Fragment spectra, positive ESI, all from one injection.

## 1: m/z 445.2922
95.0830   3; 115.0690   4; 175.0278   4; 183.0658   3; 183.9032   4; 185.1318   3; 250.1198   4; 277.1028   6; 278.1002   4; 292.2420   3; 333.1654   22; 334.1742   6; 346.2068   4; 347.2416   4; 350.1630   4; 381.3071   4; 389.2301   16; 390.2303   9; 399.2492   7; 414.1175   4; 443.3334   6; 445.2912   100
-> Losses from the precursor: C2H6O to 399.2492, C4H8 to 389.2301. Elutes at 539 s.

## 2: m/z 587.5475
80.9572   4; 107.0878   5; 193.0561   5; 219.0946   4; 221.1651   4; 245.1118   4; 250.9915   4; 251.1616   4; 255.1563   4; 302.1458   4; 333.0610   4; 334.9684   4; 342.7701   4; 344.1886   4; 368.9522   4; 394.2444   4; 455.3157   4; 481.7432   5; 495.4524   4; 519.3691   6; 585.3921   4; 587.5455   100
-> Ion formula probably C36H72N2NaO2+. Another ion of the same compound would help confirm this. Elutes at 627 s.

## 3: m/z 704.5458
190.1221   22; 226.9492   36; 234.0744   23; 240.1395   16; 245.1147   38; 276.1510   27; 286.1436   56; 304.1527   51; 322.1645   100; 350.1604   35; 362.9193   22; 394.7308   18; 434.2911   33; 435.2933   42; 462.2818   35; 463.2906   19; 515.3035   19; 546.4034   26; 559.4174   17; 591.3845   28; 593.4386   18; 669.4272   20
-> Formula candidates: C42H74NO7+ 0.45. Elutes at 767 s.

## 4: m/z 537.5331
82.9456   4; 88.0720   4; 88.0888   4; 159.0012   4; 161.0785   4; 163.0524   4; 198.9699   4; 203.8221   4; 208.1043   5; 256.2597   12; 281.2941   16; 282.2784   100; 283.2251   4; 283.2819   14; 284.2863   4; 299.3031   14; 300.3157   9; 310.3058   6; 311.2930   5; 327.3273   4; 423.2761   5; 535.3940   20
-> C34H69N2O2+; most likely C34H68N2O2 as [M+H]+. No structure assigned. A better scan would help confirm this. Confidence 0.75. Elutes at 645 s.
Ranked candidates for C34H68N2O2 [M+H]+: 0.21 N-[2-(hexadecanoylamino)ethyl]hexadecanamide, CCCCCCCCCCCCCCCC(=O)NCCNC(=O)CCCCCCCCCCCCCCC; 0.03 2-hexyl-N-[2-(2-hexyldecanoylamino)ethyl]decanamide, CCCCCCCCC(CCCCCC)C(=O)NCCNC(=O)C(CCCCCC)CCCCCCCC; 0.76 other
Peak formulas, by exact mass: 327.3273 C21H43O2+; 311.2930 C20H39O2+; 299.3031 C18H39N2O+; 282.2784 C18H36NO+; 281.2941 C18H37N2+

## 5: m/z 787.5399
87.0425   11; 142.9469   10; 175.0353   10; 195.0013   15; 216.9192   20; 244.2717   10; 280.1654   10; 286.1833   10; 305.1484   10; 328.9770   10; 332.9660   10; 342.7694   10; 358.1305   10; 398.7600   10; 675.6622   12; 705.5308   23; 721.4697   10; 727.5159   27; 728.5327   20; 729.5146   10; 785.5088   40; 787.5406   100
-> Losses from the precursor: C2H4O2 to 727.5159. Small ions: 87.0425 C4H7O2+. Elutes at 646 s.

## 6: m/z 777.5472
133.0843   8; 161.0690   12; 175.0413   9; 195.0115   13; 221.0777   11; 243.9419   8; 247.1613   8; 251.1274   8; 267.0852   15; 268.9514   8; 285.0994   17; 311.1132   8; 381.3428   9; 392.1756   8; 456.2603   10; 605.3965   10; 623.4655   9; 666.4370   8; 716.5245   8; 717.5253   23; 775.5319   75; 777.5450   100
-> Ion formula probably C40H77N2O12+. Confidence 0.68. Elutes at 720 s.
Peak formulas, by exact mass: 777.5450 C40H77N2O12+ (precursor); 717.5253 C38H73N2O10+; 716.5245 C39H74NO10+; 666.4370 C33H64NO12+; 623.4655 C33H67O10+; 605.3965 C30H57N2O10+; 392.1756 C13H30NO12+; 311.1132 C15H19O7+; 285.0994 C19H13N2O+; 267.0852 C13H15O6+; 251.1274 C14H19O4+; 221.0777 C7H13N2O6+; 195.0115 C5H7O8+; 133.0843 C6H13O3+

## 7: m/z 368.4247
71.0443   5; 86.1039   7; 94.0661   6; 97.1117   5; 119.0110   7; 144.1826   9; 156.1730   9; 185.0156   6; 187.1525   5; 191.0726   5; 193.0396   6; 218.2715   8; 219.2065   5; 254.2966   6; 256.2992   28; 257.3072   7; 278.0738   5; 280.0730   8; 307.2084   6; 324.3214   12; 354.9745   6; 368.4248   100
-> C25H54N+; most likely C25H54N as [M]+. No structure assigned. Elutes at 500 s.

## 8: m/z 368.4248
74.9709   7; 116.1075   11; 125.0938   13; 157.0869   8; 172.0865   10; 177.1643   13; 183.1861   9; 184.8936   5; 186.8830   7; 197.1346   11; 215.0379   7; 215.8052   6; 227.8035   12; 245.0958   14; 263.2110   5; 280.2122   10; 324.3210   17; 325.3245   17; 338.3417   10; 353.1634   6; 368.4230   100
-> Composition C25H54N+; not identified further. A better scan would help confirm this. Elutes at 645 s.

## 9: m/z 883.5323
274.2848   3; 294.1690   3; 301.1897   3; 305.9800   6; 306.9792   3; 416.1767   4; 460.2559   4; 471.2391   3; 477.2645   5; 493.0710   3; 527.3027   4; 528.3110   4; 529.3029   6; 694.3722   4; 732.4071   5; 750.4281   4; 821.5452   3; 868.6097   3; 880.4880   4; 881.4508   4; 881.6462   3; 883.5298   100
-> Ion formula probably C45H81NaO13P+. Another ion of the same compound would help confirm this. Elutes at 569 s.

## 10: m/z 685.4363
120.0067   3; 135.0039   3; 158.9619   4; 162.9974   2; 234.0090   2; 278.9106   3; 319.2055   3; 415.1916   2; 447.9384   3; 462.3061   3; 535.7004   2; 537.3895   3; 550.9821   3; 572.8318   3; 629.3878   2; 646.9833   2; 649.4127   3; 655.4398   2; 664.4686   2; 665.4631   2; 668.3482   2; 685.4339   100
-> Composition C42H63NaO4P+; not identified further. Another ion of the same compound would help confirm this. Elutes at 775 s.

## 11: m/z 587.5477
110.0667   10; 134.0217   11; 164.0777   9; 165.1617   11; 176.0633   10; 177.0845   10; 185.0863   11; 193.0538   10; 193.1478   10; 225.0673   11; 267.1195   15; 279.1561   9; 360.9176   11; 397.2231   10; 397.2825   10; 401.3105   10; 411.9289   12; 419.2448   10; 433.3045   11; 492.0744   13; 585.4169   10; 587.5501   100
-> Ion formula probably C36H72N2NaO2+. Another ion of the same compound would help confirm this. Elutes at 621 s.

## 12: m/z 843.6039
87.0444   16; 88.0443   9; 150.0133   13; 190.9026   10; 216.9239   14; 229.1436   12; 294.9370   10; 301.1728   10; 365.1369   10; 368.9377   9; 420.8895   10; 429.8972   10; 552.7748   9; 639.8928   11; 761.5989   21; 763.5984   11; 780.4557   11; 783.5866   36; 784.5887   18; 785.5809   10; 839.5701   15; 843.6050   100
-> Small ions: 87.0444 C4H7O2+. Elutes at 696 s.

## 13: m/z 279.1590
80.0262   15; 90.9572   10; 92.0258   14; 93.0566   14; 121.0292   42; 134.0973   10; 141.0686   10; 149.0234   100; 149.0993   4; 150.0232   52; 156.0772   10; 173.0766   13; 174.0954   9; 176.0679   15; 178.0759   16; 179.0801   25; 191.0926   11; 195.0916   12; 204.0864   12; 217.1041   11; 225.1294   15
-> C16H23O4+; most likely C16H22O4 as [M+H]+. No structure assigned. Class: Benzene and substituted derivatives. Confidence 0.88. Elutes at 588 s.
Ranked candidates for C16H22O4 [M+H]+: 0.29 Dibutyl phthalate, CCCCOC(=O)c1ccccc1C(=O)OCCCC; 0.05 Diisobutyl phthalate, CC(C)COC(=O)c1ccccc1C(=O)OCC(C)C; 0.66 other
Peak formulas, by exact mass: 149.0234 C8H5O3+; 141.0686 C11H9+; 121.0292 C7H5O2+

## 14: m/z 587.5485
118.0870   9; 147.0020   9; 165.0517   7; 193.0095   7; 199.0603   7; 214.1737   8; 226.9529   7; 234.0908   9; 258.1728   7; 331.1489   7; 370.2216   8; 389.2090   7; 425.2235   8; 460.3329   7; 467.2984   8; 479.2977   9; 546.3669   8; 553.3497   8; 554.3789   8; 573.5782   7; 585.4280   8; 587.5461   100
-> Ion formula probably C36H72N2NaO2+. Another ion of the same compound would help confirm this. Elutes at 658 s.

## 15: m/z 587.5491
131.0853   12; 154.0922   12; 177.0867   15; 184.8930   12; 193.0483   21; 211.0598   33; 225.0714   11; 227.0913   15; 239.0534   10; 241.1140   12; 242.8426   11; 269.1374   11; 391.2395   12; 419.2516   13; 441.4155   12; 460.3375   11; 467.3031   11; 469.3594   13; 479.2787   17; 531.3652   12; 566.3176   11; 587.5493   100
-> Ion formula probably C36H72N2NaO2+. Another ion of the same compound would help confirm this. Elutes at 620 s.

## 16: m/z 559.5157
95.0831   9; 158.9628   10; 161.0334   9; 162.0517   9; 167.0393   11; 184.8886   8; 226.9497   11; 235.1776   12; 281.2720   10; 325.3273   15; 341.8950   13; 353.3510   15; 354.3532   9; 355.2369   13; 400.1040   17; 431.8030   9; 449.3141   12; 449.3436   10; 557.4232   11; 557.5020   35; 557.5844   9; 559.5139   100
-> Ion formula probably C34H68N2NaO2+. Another ion of the same compound would help confirm this. Elutes at 665 s.

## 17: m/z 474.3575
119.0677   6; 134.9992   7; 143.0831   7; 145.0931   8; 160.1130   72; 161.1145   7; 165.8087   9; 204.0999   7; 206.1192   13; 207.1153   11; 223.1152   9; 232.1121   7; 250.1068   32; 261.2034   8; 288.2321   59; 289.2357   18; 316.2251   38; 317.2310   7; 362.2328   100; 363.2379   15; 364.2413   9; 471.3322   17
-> Ion formula probably C29H48NO4+. Class: Piperidines. Confidence 0.81. Elutes at 620 s.
Peak formulas, by exact mass: 362.2328 C21H32NO4+; 316.2251 C20H30NO2+; 288.2321 C19H30NO+; 261.2034 C14H29O4+; 250.1068 C13H16NO4+; 232.1121 C17H14N+; 207.1153 C16H15+; 204.0999 C12H14NO2+

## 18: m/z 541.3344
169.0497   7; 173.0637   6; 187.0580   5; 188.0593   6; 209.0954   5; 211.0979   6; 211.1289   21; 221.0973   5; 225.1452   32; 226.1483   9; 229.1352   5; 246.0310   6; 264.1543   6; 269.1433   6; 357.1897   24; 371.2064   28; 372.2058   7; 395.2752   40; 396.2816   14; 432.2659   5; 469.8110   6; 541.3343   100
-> Ion formula probably C27H50NaO9+. Confidence 0.80. Elutes at 463 s.
Ranked candidates for C27H50O9 [M+Na]+: 0.09 CCCCCCCC(COC1OC(C)C(O)C(O)C1O)CC(=O)OC(CCCCCCC)CC(=O)O; 0.05 CCCCCCCCC(CC(=O)OC(CCCCCCC)CC(=O)O)OC1OC(C)C(O)C(O)C1O; 0.04 CCCCCCCC(CC(=O)OC(CCCCCCC)CC(=O)O)OCC1OC(C)C(O)C(O)C1O; 0.82 other
Peak formulas, by exact mass: 541.3343 C27H50NaO9+ (precursor); 395.2752 C21H40NaO5+; 371.2064 C19H31O7+; 225.1452 C11H22NaO3+; 211.1289 C10H20NaO3+; 209.0954 C15H13O+; 169.0497 C8H9O4+

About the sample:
Organism listed for the study: Homo sapiens
Instrument: maXis
Preparation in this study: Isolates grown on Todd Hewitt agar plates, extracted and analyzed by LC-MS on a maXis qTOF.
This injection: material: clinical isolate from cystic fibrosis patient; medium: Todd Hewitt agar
Title: CF Strains Todd Hewitt Agar
Accession: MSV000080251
